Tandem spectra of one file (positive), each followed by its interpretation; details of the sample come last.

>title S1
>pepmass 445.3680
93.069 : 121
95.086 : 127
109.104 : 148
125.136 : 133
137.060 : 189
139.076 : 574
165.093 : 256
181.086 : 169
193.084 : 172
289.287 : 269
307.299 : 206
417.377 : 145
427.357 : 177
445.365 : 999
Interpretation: Neutral losses: H2O to 427.357. Low-mass fragments fit 139.076 C8H11O2+, 137.060 C8H9O2+, 95.086 C7H11+. Formula: undetermined. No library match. tR 541 s.

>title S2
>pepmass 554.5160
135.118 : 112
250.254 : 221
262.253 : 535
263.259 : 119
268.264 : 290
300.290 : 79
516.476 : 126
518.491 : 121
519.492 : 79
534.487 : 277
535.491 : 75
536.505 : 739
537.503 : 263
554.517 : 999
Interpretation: Probably Cer 34:1;O3, C34H67NO4, as [M+H]+. tR 542 s.
Peak formulas, by exact mass: m/z 262.253 C18H32N+; m/z 268.264 C17H34NO+; m/z 300.290 C18H38NO2+; m/z 536.505 C34H66NO3+ (loss of H2O); m/z 554.517 precursor

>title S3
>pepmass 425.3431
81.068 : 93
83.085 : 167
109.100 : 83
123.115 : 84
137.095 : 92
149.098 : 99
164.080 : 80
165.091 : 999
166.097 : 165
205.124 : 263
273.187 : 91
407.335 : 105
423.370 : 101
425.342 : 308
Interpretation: Likely formula C29H44O2 ([M+H]+, ion C29H45O2+). Class: Prenol lipids. A better scan would help confirm this. tR 542 s.
Peak formulas, by exact mass: m/z 83.085 C6H11+; m/z 165.091 C10H13O2+; m/z 205.124 C13H17O2+; m/z 425.342 precursor
Candidates for C29H44O2 [M+H]+, with the chance of each: alpha-Tocotrienol, CC(C)=CCCC(C)=CCCC(C)=CCCC1(C)CCc2c(C)c(O)c(C)c(C)c2O1, p=0.42; C=C(C)CCCC(C)=CCCC(C)=CCCC1(C)CCc2c(C)c(O)c(C)c(C)c2O1, p=0.09; CC(C)=CCCC(C)=CCCC(C)=CCCC(C)=CCc1c(C)c(O)c(C)c(C)c1O, p=0.04; CC(=CCCC(C)=CCCC1(C)CCc2c(C)c(O)c(C)c(C)c2O1)CC=CC(C)C, p=0.04; COc1cc2c(c(C)c1C)OC(C)(CCC=C(C)CCC=C(C)CCC=C(C)C)CC2, p=0.03; not listed, p=0.38

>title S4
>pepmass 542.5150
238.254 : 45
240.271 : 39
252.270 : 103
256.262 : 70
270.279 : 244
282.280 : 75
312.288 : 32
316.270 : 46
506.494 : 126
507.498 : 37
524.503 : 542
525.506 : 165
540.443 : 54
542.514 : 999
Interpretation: A weak lead: Cer 33:0;O3, C33H67NO4, [M+H]+. A better scan would help confirm this. tR 542 s.
Peak formulas, by exact mass: m/z 238.254 C16H32N+; m/z 252.270 C17H34N+; m/z 270.279 C17H36NO+; m/z 282.280 C18H36NO+; m/z 506.494 C33H64NO2+ (loss of 2 H2O); m/z 524.503 C33H66NO3+ (loss of H2O); m/z 542.514 precursor

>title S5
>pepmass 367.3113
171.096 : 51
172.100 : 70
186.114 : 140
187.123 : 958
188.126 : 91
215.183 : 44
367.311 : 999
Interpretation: Formula candidates: C25H39N2+ (31% of fragment height). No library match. tR 542 s.

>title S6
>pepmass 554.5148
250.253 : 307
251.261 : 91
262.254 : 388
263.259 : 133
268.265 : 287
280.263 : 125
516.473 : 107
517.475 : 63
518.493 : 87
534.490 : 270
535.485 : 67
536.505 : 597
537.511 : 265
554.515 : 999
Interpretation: Probably Cer 34:1;O3, C34H67NO4, as [M+H]+. tR 542 s.
Peak formulas, by exact mass: m/z 250.253 C17H32N+; m/z 262.254 C18H32N+; m/z 280.263 C18H34NO+; m/z 518.493 C34H64NO2+ (loss of 2 H2O); m/z 536.505 C34H66NO3+ (loss of H2O); m/z 554.515 precursor

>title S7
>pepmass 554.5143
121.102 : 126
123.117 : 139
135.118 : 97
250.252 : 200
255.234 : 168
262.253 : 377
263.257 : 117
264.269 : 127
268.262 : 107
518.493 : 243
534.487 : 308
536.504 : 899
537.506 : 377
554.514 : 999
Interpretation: Likely formula C34H67NO4 ([M+H]+, ion C34H68NO4+). tR 543 s.
Peak formulas, by exact mass: m/z 121.102 C9H13+; m/z 123.117 C9H15+; m/z 135.118 C10H15+; m/z 262.253 C18H32N+; m/z 264.269 C18H34N+; m/z 518.493 C34H64NO2+ (loss of 2 H2O); m/z 536.504 C34H66NO3+ (loss of H2O); m/z 554.514 precursor

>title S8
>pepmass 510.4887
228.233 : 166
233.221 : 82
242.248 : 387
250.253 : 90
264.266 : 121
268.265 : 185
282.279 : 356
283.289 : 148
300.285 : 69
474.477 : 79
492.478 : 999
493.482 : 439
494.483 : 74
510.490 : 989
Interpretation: Likely formula C32H63NO3 ([M+H]+, ion C32H64NO3+). Class: Sphingolipids. tR 545 s.
Peak formulas, by exact mass: m/z 228.233 C14H30NO+; m/z 242.248 C15H32NO+; m/z 250.253 C17H32N+; m/z 282.279 C18H36NO+; m/z 492.478 C32H62NO2+ (loss of H2O); m/z 510.490 precursor

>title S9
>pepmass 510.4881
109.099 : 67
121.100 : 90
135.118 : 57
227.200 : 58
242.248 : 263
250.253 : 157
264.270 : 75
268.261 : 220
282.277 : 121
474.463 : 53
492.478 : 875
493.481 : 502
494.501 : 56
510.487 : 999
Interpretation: Likely formula C32H63NO3 ([M+H]+, ion C32H64NO3+). Class: Sphingolipids. tR 546 s.
Peak formulas, by exact mass: m/z 121.100 C9H13+; m/z 227.200 C14H27O2+; m/z 242.248 C15H32NO+; m/z 250.253 C17H32N+; m/z 492.478 C32H62NO2+ (loss of H2O); m/z 510.487 precursor

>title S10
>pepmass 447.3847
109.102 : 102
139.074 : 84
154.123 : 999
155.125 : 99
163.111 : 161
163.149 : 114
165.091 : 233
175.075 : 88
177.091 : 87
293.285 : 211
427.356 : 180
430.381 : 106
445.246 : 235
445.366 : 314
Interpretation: Ion formula probably C29H51O3+. tR 546 s.

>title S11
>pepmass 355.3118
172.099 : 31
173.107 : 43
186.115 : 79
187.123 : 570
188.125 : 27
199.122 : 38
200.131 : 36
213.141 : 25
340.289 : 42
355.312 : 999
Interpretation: Ion formula probably C24H39N2+. tR 546 s.
Peak formulas, by exact mass: m/z 173.107 C11H13N2+; m/z 186.115 C12H14N2+•; m/z 187.123 C12H15N2+; m/z 355.312 precursor

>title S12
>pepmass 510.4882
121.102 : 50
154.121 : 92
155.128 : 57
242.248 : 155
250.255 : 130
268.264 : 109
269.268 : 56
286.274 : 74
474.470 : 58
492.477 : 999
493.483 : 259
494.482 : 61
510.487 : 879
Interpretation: Likely formula C32H63NO3 ([M+H]+, ion C32H64NO3+). Class: Sphingolipids. tR 546 s.
Peak formulas, by exact mass: m/z 121.102 C9H13+; m/z 242.248 C15H32NO+; m/z 268.264 C17H34NO+; m/z 286.274 C17H36NO2+; m/z 492.477 C32H62NO2+ (loss of H2O); m/z 510.487 precursor

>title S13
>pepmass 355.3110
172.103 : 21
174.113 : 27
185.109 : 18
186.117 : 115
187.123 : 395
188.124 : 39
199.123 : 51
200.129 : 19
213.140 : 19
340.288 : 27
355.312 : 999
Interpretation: Ion formula probably C24H39N2+. A better scan would help confirm this. tR 547 s.
Peak formulas, by exact mass: m/z 187.123 C12H15N2+; m/z 199.123 C13H15N2+; m/z 213.140 C14H17N2+; m/z 355.312 precursor

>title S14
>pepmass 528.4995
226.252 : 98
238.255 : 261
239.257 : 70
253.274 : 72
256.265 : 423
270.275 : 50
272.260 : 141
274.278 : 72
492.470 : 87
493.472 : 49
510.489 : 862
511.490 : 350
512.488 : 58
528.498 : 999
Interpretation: Composition C32H66NO4+; not identified further. A better scan would help confirm this. tR 547 s.

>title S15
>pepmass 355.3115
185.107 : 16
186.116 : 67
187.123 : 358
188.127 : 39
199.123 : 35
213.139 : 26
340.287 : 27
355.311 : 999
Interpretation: Ion formula probably C24H39N2+. tR 547 s.
Peak formulas, by exact mass: m/z 185.107 C12H13N2+; m/z 186.116 C12H14N2+•; m/z 187.123 C12H15N2+; m/z 199.123 C13H15N2+; m/z 213.139 C14H17N2+; m/z 355.311 precursor

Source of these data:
Organism: Homo sapiens
Mass spectrometer: maXis impact HD
Material: stool (fecal swab)
Method: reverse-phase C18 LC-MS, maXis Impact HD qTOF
Extract: 90% ethanol-water
Study: American Gut Phase 1 - Metabolomics
Keywords: human, stool, fecal, metabolome
